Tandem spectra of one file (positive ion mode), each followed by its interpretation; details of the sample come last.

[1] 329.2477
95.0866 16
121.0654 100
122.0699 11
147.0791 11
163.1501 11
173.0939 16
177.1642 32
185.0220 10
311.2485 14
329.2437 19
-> Ion C22H33O2+, likely [M+H]+ of C22H32O2; structure open. It comes off at 5.3 min.
Peaks:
  329.2437 = C22H33O2+ precursor
  177.1642 = C13H21+
  147.0791 = C10H11O+
  121.0654 = C8H9O+
Possible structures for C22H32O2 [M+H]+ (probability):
  0.37 CC(CO)C1CCC2C3CCC4=CC(=O)C=CC4(C)C3CCC12C
  0.21 COCC1C(C)CC2C3CCC4=CC(=O)C=CC4(C)C3CCC12C
  0.04 CCCCC12CCC3c4ccc(OC)cc4CCC3C1CCC2O
  0.38 something else

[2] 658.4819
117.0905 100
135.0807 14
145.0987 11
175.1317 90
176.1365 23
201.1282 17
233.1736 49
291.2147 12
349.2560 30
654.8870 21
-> Fragments with one fitting formula: 135.0807 C9H11O+. It comes off at 5.3 min.

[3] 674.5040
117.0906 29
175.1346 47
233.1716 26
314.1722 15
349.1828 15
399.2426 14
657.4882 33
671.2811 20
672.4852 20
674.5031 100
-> Ion formula C33H72NO12+; adduct and structure open. A better scan would help confirm this. It comes off at 5.3 min.

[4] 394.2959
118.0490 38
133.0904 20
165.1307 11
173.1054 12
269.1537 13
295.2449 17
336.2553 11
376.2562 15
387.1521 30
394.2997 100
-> Fragments with one fitting formula: 118.0490 C4H8NO3+. It comes off at 5.3 min.

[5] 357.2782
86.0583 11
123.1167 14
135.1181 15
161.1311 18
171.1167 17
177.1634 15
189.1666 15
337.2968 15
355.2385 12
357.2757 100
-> Tentative composition C24H37O2+. It comes off at 5.3 min.

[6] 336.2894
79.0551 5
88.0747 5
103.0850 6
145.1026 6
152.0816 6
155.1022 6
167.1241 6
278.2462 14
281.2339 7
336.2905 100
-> Ion C21H38NO2+, likely [M+H]+ of C21H37NO2; structure open. It comes off at 5.4 min.

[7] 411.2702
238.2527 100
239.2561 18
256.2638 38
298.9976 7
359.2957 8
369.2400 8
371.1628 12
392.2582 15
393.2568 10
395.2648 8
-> Candidate ion formulas, none certain: C18H39N2O8+ 0.21. It comes off at 5.4 min.

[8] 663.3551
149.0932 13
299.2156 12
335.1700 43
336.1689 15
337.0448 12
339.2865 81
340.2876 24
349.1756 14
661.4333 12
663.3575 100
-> Tentative composition C30H56NaO14+. This ion alone may not settle the call. It comes off at 5.5 min.
Peaks:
  663.3575 = C30H56NaO14+ precursor
  335.1700 = C15H27O8+
  149.0932 = C8H14NaO+

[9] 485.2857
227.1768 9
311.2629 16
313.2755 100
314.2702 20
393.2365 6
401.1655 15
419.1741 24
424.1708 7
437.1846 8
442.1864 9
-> Tentative composition C22H46O9P+. A better scan would help confirm this. It comes off at 5.5 min.

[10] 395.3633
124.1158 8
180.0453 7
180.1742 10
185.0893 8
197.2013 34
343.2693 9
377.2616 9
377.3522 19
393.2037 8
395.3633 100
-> Tentative composition C24H47N2O2+. A better scan would help confirm this. It comes off at 5.5 min.

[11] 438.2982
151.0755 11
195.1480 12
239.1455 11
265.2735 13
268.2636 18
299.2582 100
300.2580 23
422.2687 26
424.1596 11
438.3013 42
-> Tentative composition C26H41NNaO3+. This ion alone may not settle the call. It comes off at 5.5 min.
Peaks:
  438.3013 = C26H41NNaO3+ precursor
  299.2582 = C18H35O3+
  268.2636 = C17H34NO+
  151.0755 = C9H11O2+

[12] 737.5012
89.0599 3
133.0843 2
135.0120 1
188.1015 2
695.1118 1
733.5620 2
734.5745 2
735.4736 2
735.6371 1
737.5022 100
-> Ion formula C36H74NaO13+; adduct and structure open. This ion alone may not settle the call. It comes off at 5.5 min.

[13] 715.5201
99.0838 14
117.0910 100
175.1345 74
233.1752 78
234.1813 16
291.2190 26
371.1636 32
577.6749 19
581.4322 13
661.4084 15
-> [M+H]+ of C36H74O13, probably PPG (12), CC(O)COC(C)COC(C)COC(C)COC(C)COC(C)COC(C)COC(C)COC(C)COC(C)COC(C)COC(C)CO. It comes off at 5.5 min.

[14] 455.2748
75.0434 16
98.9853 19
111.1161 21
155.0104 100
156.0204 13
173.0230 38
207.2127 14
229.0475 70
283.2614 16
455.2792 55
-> A weak lead: LPG O-15:1, C21H43O8P, [M+H]+. A better scan would help confirm this. It comes off at 5.5 min.
Peaks:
  455.2792 = C21H44O8P+ precursor
  283.2614 = C18H35O2+
  229.0475 = C6H14O7P+
  155.0104 = C3H8O5P+
  111.1161 = C8H15+
  75.0434 = C3H7O2+

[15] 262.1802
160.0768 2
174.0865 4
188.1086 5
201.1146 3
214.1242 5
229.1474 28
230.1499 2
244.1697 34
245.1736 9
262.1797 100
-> Tentative composition C16H24NO2+. A better scan would help confirm this. It comes off at 5.6 min.

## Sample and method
Organism or sample type: Homo sapiens
MS platform: maXis
Preparation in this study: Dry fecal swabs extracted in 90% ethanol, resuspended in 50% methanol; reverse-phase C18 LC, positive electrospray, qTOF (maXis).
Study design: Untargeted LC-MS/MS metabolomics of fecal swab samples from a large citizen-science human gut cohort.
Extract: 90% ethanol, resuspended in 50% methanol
Clinical group: healthy
Material: feces
Project: AmericanGut3K dataset
